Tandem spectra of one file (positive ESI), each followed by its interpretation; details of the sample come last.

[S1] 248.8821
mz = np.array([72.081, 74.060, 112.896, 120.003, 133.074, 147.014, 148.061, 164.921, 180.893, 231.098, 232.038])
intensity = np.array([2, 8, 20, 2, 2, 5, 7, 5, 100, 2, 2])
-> Best ion formula, uncertain: C4H3BrNaO4S+. Observed at 15 s.

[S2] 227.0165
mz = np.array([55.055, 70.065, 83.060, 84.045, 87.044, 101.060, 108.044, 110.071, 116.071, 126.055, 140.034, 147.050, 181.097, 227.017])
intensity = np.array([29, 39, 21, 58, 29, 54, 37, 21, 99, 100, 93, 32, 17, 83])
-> Neutral losses: HPO3 to 147.050. Small ions: 87.044 C4H7O2+. Formula: undetermined. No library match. Observed at 20 s.

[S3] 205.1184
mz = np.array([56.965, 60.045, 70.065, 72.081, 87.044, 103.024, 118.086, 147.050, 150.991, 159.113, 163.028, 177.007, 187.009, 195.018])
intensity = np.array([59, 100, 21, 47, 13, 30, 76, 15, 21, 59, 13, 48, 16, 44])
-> C8H17N2O4+; most likely C8H16N2O4 as [M+H]+. No structure assigned. Observed at 21 s.
Peak formulas, by exact mass: 60.045 C2H6NO+; 70.065 C4H8N+; 72.081 C4H10N+; 87.044 C4H7O2+; 118.086 C5H12NO2+ (loss of C3H5NO2); 159.113 C7H15N2O2+ (loss of CH2O2)

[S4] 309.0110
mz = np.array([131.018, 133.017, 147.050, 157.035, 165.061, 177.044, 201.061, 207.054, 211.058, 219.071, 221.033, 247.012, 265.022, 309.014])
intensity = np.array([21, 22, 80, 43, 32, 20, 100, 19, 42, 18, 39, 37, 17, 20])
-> Neutral losses: CO2 to 265.022. Formula: undetermined. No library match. Observed at 21 s.

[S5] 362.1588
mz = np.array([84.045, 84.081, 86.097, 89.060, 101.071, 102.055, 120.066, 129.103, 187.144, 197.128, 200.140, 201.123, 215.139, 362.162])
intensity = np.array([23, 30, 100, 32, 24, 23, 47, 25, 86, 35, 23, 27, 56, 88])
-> Small ions: 129.103 C6H13N2O+, 120.066 C4H10NO3+, 102.055 C4H8NO2+, 101.071 C4H9N2O+, 89.060 C4H9O2+, 86.097 C5H12N+, 84.081 C5H10N+, 84.045 C4H6NO+. Commonly read as 89.060 (polyethylene glycol unit), 86.097 (leucine or isoleucine immonium), 84.081 (lysine or pipecolate immonium), though other structures fit. Formula: undetermined. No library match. Observed at 29 s.

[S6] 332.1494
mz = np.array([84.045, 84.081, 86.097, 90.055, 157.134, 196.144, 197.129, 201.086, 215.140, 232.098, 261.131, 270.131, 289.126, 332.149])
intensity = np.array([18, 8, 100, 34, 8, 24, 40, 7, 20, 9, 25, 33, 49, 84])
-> Small ions: 157.134 C8H17N2O+, 90.055 C3H8NO2+, 86.097 C5H12N+, 84.081 C5H10N+, 84.045 C4H6NO+. Commonly read as 86.097 (leucine or isoleucine immonium), 84.045 (glutamate or glutamine fragment), though other structures fit. Formula: undetermined. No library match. Observed at 35 s.

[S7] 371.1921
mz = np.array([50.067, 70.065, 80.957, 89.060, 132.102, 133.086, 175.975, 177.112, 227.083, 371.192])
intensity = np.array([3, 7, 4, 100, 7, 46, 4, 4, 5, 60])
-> Best ion formula, uncertain: C16H27N4O6+. This ion alone may not settle the call. Observed at 61 s.
Peak formulas, by exact mass: 70.065 C4H8N+; 89.060 C4H9O2+; 132.102 C6H14NO2+; 227.083 C13H11N2O2+; 371.192 C16H27N4O6+ precursor

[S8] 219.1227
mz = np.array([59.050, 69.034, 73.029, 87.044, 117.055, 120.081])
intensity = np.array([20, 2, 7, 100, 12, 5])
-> Best ion formula, uncertain: C10H19O5+. Observed at 65 s.
Peak formulas, by exact mass: 59.050 C3H7O+; 73.029 C3H5O2+; 87.044 C4H7O2+; 117.055 C5H9O3+

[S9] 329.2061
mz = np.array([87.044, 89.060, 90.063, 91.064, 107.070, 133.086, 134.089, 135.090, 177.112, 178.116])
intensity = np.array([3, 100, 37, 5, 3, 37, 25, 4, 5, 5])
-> Small ions: 89.060 C4H9O2+. Commonly read as 89.060 (polyethylene glycol unit), though other structures fit. Formula: undetermined. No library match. Observed at 135 s.

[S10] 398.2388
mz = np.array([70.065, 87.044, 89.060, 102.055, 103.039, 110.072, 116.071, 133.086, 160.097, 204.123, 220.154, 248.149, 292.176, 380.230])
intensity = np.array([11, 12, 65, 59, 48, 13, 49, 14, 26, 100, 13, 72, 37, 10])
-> C17H36NO9+; most likely C17H35NO9 as [M+H]+. No structure assigned. Observed at 142 s.
Peak formulas, by exact mass: 70.065 C4H8N+; 87.044 C4H7O2+; 89.060 C4H9O2+; 102.055 C4H8NO2+; 103.039 C4H7O3+; 116.071 C5H10NO2+; 160.097 C7H14NO3+; 204.123 C9H18NO4+; 220.154 C10H22NO4+; 248.149 C11H22NO5+; 292.176 C13H26NO6+; 380.230 C17H34NO8+ (loss of H2O)
Chance of each structure for C17H35NO9 [M+H]+: O=CN(CCOCCOCCOCCO)CCOCCOCCOCCO (in silico) (0.12); other (0.88)

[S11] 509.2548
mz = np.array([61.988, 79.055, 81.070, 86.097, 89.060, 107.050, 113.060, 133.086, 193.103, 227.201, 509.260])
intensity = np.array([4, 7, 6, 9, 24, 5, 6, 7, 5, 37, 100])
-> Small ions: 113.060 C6H9O2+, 107.050 C7H7O+, 89.060 C4H9O2+, 86.097 C5H12N+, 81.070 C6H9+, 79.055 C6H7+. Commonly read as 89.060 (polyethylene glycol unit), 86.097 (leucine or isoleucine immonium), though other structures fit. Candidate ion formulas, none certain: C18H41N2O14+, score 0.11. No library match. Observed at 174 s.

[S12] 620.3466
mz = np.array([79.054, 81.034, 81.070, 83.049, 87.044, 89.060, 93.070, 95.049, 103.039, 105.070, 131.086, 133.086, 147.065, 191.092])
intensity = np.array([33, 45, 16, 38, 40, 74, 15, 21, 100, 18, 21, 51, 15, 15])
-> Small ions: 131.086 C10H11+, 105.070 C8H9+, 103.039 C4H7O3+, 95.049 C6H7O+, 93.070 C7H9+, 89.060 C4H9O2+, 87.044 C4H7O2+, 83.049 C5H7O+, 81.070 C6H9+, 81.034 C5H5O+, 79.054 C6H7+. Commonly read as 89.060 (polyethylene glycol unit), though other structures fit. Formula: undetermined. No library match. Observed at 179 s.

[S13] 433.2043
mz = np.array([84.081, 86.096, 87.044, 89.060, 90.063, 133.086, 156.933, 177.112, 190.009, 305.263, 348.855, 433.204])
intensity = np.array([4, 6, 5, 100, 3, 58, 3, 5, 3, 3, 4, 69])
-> C18H34NaO10+; most likely C18H34O10 as [M+Na]+. No structure assigned. This ion alone may not settle the call. Observed at 180 s.
Peak formulas, by exact mass: 87.044 C4H7O2+; 89.060 C4H9O2+; 433.204 C18H34NaO10+ precursor

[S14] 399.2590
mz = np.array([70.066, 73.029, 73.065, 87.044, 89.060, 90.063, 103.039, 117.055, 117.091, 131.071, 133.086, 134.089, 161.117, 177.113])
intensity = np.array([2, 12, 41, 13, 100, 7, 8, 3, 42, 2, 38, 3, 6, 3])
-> Best ion formula, uncertain: C18H39O9+. This ion alone may not settle the call. Observed at 184 s.
Peak formulas, by exact mass: 73.029 C3H5O2+; 73.065 C4H9O+; 87.044 C4H7O2+; 89.060 C4H9O2+; 103.039 C4H7O3+; 117.091 C6H13O2+; 161.117 C8H17O3+

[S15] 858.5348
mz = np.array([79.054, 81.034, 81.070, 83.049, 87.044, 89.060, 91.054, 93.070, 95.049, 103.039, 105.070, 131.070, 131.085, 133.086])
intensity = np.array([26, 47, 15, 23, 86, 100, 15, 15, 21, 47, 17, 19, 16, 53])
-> Small ions: 131.085 C10H11+, 131.070 C6H11O3+, 105.070 C8H9+, 103.039 C4H7O3+, 95.049 C6H7O+, 93.070 C7H9+, 91.054 C7H7+, 89.060 C4H9O2+, 87.044 C4H7O2+, 83.049 C5H7O+, 81.070 C6H9+, 81.034 C5H5O+, 79.054 C6H7+. Commonly read as 89.060 (polyethylene glycol unit), though other structures fit. Formula: undetermined. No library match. Observed at 204 s.

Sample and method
Species: Homo sapiens
Acquired on: Q Exactive
Sample: extract: 90% methanol; method: C18 RP-UHPLC Q Exactive positive; material: feces; swab type: S1
Study: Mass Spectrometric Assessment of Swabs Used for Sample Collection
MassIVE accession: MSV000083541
